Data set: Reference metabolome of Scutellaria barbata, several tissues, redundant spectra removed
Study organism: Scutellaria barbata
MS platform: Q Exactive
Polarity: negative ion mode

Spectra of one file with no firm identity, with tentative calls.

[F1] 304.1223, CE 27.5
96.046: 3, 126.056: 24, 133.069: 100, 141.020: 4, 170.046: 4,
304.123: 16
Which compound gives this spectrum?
Formula candidates: C13H22NO5S- 0.89. If right, neutral C13H23NO5S, [M-H]-. Under C13H22NO5S-: peaks explained: 170.046 C7H8NO4-, 141.020 C6H5O4-, 133.069 C6H13OS-, 126.056 C6H8NO2-.

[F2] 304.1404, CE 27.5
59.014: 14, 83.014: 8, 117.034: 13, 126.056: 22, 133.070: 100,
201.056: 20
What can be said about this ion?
Formula candidates: C14H26NO2S2- 0.16. By mass alone: 126.056 C6H8NO2-, 83.014 C4H3O2-, 59.014 C2H3O2-.

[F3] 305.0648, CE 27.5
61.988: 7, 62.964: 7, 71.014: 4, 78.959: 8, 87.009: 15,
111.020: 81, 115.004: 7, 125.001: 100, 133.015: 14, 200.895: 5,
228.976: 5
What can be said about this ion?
Precursor loses C6H12O6 to 125.001. By mass alone: 115.004 C4H3O4-, 111.020 C4H3N2O2-, 87.009 C3H3O3-.

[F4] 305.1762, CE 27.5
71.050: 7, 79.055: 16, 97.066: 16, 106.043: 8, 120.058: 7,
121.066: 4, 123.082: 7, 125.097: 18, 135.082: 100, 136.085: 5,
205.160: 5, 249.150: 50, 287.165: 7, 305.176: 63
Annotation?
Tentatively the lipid FA 18:5;O2 (C18H26O4, [M-H]-). Confidence 0.51.
Annotated peaks: 71.050 = C4H7O-; 79.055 = C6H7-; 97.066 = C6H9O-; 123.082 = C8H11O-; 125.097 = C8H13O-; 135.082 = C9H11O-; 205.160 = C14H21O-; 249.150 = C15H21O3-; 287.165 = C18H23O3-; 305.176 = precursor

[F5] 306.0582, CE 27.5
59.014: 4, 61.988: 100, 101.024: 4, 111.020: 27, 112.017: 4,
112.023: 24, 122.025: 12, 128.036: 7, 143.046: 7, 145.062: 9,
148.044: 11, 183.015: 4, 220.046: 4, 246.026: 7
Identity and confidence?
Formula candidates: C9H12N3O9- 0.75. Under C9H12N3O9-: fragment formulas: 246.026 C8H8NO8-, 220.046 C7H10NO7-, 183.015 C4H7O8-, 145.062 C5H9N2O3-, 143.046 C5H7N2O3-, 128.036 C5H6NO3-, 122.025 C6H4NO2-, 111.020 C4H3N2O2-, 101.024 C4H5O3-, 59.014 C2H3O2-.

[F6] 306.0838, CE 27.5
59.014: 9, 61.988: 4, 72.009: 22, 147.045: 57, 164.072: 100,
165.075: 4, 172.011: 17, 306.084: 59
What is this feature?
Formula candidates: C12H20NO4S2- 0.73; C11H16NO9- 0.26. If right, neutral C12H21NO4S2, [M-H]-. Under C12H20NO4S2-: main product ions: 172.011 C3H10NO3S2-, 164.072 C9H10NO2-, 147.045 C9H7O2-, 72.009 C2H2NO2-, 59.014 C2H3O2-.

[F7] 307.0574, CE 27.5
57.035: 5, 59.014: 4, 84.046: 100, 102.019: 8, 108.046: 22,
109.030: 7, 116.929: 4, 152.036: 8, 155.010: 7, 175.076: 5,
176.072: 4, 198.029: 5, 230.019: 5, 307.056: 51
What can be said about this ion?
Formula candidates: C13H11N2O7- 0.85. If right, neutral C13H12N2O7, [M-H]-. Under C13H11N2O7-: peaks explained: 176.072 C10H10NO2-, 175.076 C11H11O2-, 155.010 C5H3N2O4-, 152.036 C7H6NO3-, 109.030 C6H5O2-, 108.046 C6H6NO-, 102.019 C3H4NO3-, 84.046 C4H6NO-, 59.014 C2H3O2-, 57.035 C3H5O-.

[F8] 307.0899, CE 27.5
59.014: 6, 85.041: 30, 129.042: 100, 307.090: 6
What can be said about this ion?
Formula candidates: C9H15N4O8- 0.71. If right, neutral C9H16N4O8, [M-H]-. Under C9H15N4O8-: assigned ions: 85.041 C3H5N2O-, 59.014 C2H3O2-.

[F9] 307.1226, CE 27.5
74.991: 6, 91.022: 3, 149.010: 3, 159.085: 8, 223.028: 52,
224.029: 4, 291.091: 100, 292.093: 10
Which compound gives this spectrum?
Formula candidates: C13H23O6S- 0.76. If right, neutral C13H24O6S, [M-H]-. Under C13H23O6S-: fragments: 291.091 C12H19O6S-, 223.028 C7H11O6S-, 159.085 C8H15OS-, 74.991 C2H3OS-.

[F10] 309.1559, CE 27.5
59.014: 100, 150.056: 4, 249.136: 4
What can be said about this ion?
C13H25O8-; most likely C11H22O6 as [M+CH3COO]-. No structure assigned. Confidence 0.85.
Annotated peaks: 59.014 = C2H3O2-

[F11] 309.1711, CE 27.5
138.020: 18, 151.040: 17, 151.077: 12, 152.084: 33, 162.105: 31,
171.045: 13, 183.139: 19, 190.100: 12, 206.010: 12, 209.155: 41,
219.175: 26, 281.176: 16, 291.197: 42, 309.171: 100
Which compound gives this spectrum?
Ion formula probably C17H25O5-. Confidence 0.83.
Annotated peaks: 151.040 = C8H7O3-; 151.077 = C9H11O2-; 152.084 = C9H12O2-•; 162.105 = C11H14O-•; 183.139 = C11H19O2-; 190.100 = C12H14O2-•; 209.155 = C13H21O2-; 219.175 = C15H23O-; 281.176 = C16H25O4-; 309.171 = precursor

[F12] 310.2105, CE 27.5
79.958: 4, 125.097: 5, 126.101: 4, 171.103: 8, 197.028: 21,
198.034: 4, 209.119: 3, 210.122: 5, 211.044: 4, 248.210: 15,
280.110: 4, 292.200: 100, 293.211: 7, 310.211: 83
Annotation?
Precursor loses H2O to 292.200. By mass alone: 171.103 C9H15O3-, 125.097 C8H13O-.

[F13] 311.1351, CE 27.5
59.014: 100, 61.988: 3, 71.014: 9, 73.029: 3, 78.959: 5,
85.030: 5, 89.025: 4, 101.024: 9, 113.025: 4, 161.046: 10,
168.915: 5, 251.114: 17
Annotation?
C12H23O9-; most likely C10H20O7 as [M+CH3COO]-. No structure assigned. Confidence 0.89.
Annotated peaks: 59.014 = C2H3O2-; 71.014 = C3H3O2-; 85.030 = C4H5O2-; 101.024 = C4H5O3-; 161.046 = C6H9O5-; 251.114 = C10H19O7-

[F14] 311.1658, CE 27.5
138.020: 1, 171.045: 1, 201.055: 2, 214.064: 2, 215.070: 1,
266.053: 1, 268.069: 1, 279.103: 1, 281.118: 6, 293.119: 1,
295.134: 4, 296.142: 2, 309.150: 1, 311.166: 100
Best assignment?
C20H23O3-; most likely C20H24O3 as [M-H]-. No structure assigned. Confidence 0.72.
Structure candidates for C20H24O3 [M-H]-, most likely first: 0.14 CC(C)(C)c1cc(C=C2C(=O)C=CC2=O)cc(C(C)(C)C)c1O; 0.86 none of these
Annotated peaks: 171.045 = C11H7O2-; 201.055 = C12H9O3-; 214.064 = C13H10O3-•; 281.118 = C18H17O3-; 295.134 = C19H19O3-; 296.142 = C19H20O3-•; 311.166 = precursor

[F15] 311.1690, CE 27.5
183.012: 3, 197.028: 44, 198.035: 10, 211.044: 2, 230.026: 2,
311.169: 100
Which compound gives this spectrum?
Ion formula probably C17H27O3S-. The call may need more than this one scan. Confidence 0.76.
Structure candidates for C17H28O3S [M-H]-, most likely first: 0.15 4-undecan-3-ylbenzenesulfonic acid, CCCCCCCCC(CC)c1ccc(S(=O)(=O)O)cc1; 0.85 none of these
Annotated peaks: 183.012 = C8H7O3S-; 197.028 = C9H9O3S-; 198.035 = C9H10O3S-•; 211.044 = C10H11O3S-; 311.169 = precursor

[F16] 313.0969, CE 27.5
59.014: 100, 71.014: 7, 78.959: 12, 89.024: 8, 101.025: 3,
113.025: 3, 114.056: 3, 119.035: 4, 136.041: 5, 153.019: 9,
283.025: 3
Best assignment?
By mass alone: 89.024 C3H5O3-, 71.014 C3H3O2-, 59.014 C2H3O2-.

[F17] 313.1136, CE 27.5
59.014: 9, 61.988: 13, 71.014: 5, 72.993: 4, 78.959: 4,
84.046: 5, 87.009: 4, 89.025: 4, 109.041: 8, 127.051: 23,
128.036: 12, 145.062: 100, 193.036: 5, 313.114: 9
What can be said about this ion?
Ion formula probably C12H17N4O6-. Confidence 0.54.
Annotated peaks: 59.014 = C2H3O2-; 71.014 = C3H3O2-; 84.046 = C4H6NO-; 89.025 = C3H5O3-; 109.041 = C5H5N2O-; 127.051 = C5H7N2O2-; 128.036 = C5H6NO3-; 145.062 = C5H9N2O3-; 313.114 = precursor

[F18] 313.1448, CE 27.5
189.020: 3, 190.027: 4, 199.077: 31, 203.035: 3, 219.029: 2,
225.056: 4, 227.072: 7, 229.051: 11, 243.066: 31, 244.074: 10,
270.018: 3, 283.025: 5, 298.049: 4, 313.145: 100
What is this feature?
[M-H]- of C19H22O4; a weak lead is 8-geranylesculetin, CC(C)=CCCC(C)=CCc1c(O)c(O)cc2ccc(=O)oc12 or something close to it. Likely class: Prenol lipids. Confidence 0.51.
Structure candidates for C19H22O4 [M-H]-, most likely first: 0.13 8-geranylesculetin, CC(C)=CCCC(C)=CCc1c(O)c(O)cc2ccc(=O)oc12; 0.03 8-(3,7-dimethylocta-2,6-dienyl)-5,7-dihydroxychromen-2-one, CC(C)=CCCC(C)=CCc1c(O)cc(O)c2ccc(=O)oc12; 0.84 none of these
Annotated peaks: 190.027 = C10H6O4-•; 199.077 = C13H11O2-; 203.035 = C11H7O4-; 225.056 = C14H9O3-; 227.072 = C14H11O3-; 229.051 = C13H9O4-; 243.066 = C14H11O4-; 244.074 = C14H12O4-•; 313.145 = precursor

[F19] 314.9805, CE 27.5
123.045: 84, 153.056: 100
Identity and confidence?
No annotation.

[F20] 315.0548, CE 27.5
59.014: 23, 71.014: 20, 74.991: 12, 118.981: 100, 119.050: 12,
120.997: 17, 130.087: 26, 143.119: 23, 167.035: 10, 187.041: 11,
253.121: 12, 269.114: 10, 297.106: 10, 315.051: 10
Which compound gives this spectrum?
Formula candidates: C13H15O7S- 0.11. By mass alone: 71.014 C3H3O2-, 59.014 C2H3O2-.

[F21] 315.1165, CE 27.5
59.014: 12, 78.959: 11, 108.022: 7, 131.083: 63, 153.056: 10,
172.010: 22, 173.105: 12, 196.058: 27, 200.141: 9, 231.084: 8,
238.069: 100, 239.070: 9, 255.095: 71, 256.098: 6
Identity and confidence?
Precursor loses C2H4O2 to 255.095. By mass alone: 131.083 C5H11N2O2-, 59.014 C2H3O2-.

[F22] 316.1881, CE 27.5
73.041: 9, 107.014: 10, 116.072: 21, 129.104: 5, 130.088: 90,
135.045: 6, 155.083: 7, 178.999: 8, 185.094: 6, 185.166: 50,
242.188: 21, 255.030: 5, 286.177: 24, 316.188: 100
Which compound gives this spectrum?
[M-H]- of C14H27N3O5; a weak lead is Ser-Val-Leu, CC(C)CC(NC(=O)C(NC(=O)C(N)CO)C(C)C)C(=O)O or something close to it. Likely class: Carboxylic acids and derivatives. Confidence 0.50.
Annotated peaks: 73.041 = C2H5N2O-; 116.072 = C5H10NO2-; 129.104 = C6H13N2O-; 130.088 = C6H12NO2-; 135.045 = C8H7O2-; 155.083 = C7H11N2O2-; 185.094 = C8H13N2O3-; 185.166 = C10H21N2O-; 242.188 = C12H24N3O2-; 286.177 = C13H24N3O4-; 316.188 = precursor

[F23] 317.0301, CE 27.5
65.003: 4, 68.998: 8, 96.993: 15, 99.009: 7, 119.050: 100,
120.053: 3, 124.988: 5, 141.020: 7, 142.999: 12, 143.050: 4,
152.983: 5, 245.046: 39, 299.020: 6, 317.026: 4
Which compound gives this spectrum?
Ion formula C15H9O8-; adduct and structure open.

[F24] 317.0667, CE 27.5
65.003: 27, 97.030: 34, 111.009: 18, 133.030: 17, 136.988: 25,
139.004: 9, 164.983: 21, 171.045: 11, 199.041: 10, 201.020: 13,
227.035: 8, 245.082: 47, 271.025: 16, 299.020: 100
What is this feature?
C16H13O7-; most likely C16H14O7 as [M-H]-. No structure assigned. Confidence 0.93.
Annotated peaks: 65.003 = C4HO-; 97.030 = C5H5O2-; 111.009 = C5H3O3-; 133.030 = C8H5O2-; 171.045 = C11H7O2-; 199.041 = C12H7O3-; 227.035 = C13H7O4-; 245.082 = C14H13O4-

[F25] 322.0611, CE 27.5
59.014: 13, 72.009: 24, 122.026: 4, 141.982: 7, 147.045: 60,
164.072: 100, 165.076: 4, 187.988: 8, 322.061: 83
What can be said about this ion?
By mass alone: 72.009 C2H2NO2-, 59.014 C2H3O2-.

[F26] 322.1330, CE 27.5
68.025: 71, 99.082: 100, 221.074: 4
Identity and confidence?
Likely CC(C)(C)C(O)(CC(O)c1ccc(Cl)cc1)Cn1cncn1 or a close isomer (C16H22ClN3O2, [M-H]-). Likely class: Benzene and substituted derivatives. Confidence 0.88.
Structure candidates for C16H22ClN3O2 [M-H]-, most likely first: 0.47 CC(C)(C)C(O)(CC(O)c1ccc(Cl)cc1)Cn1cncn1; 0.53 none of these
Annotated peaks: 99.082 = C6H11O-

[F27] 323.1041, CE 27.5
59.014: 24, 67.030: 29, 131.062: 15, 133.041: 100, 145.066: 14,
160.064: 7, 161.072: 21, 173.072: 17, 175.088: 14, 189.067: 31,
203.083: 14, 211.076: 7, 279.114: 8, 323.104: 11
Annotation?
C18H15N2O4-; most likely C18H16N2O4 as [M-H]-. No structure assigned. Confidence 0.84.
Annotated peaks: 59.014 = C2H3O2-; 67.030 = C3H3N2-; 131.062 = C8H7N2-; 133.041 = C7H5N2O-; 145.066 = C10H9O-; 161.072 = C9H9N2O-; 173.072 = C10H9N2O-; 175.088 = C10H11N2O-; 189.067 = C10H9N2O2-; 203.083 = C11H11N2O2-; 211.076 = C14H11O2-; 279.114 = C17H15N2O2-; 323.104 = precursor

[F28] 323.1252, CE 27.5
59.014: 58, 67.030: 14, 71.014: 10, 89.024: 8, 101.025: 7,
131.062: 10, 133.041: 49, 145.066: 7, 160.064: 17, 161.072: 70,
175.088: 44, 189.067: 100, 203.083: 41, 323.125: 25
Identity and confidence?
Likely Quinoxalinedione + 2Methyl +, Cc1cc2[nH]c(=O)c(=O)n(CC(O)C(O)C(O)CO)c2cc1C (C15H20N2O6, [M-H]-). Likely class: Diazanaphthalenes. Confidence 0.80.
Structure candidates for C15H20N2O6 [M-H]-, most likely first: 0.80 Quinoxalinedione + 2Methyl +, Cc1cc2[nH]c(=O)c(=O)n(CC(O)C(O)C(O)CO)c2cc1C; 0.20 none of these
Annotated peaks: 59.014 = C2H3O2-; 67.030 = C3H3N2-; 71.014 = C3H3O2-; 89.024 = C3H5O3-; 101.025 = C4H5O3-; 131.062 = C8H7N2-; 133.041 = C7H5N2O-; 145.066 = C10H9O-; 160.064 = C9H8N2O-•; 161.072 = C9H9N2O-; 175.088 = C10H11N2O-; 189.067 = C10H9N2O2- (piece *n1c(=O)c(=O)[nH]c2cc(C)c(C)cc21); 203.083 = C11H11N2O2- (piece *Cn1c(=O)c(=O)[nH]c2cc(C)c(C)cc21); 323.125 = precursor

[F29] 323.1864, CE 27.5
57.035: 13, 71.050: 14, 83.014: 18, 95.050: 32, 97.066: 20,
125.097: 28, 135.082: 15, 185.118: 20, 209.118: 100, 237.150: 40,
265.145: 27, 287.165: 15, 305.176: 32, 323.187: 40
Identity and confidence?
Tentatively the lipid FA 18:4;O3 (C18H28O5, [M-H]-). Confidence 0.51.
Annotated peaks: 57.035 = C3H5O-; 71.050 = C4H7O-; 83.014 = C4H3O2-; 95.050 = C6H7O-; 97.066 = C6H9O-; 125.097 = C8H13O-; 135.082 = C9H11O-; 185.118 = C10H17O3-; 209.118 = C12H17O3-; 237.150 = C14H21O3-; 265.145 = C15H21O4-; 287.165 = C18H23O3-; 305.176 = C18H25O4-; 323.187 = precursor
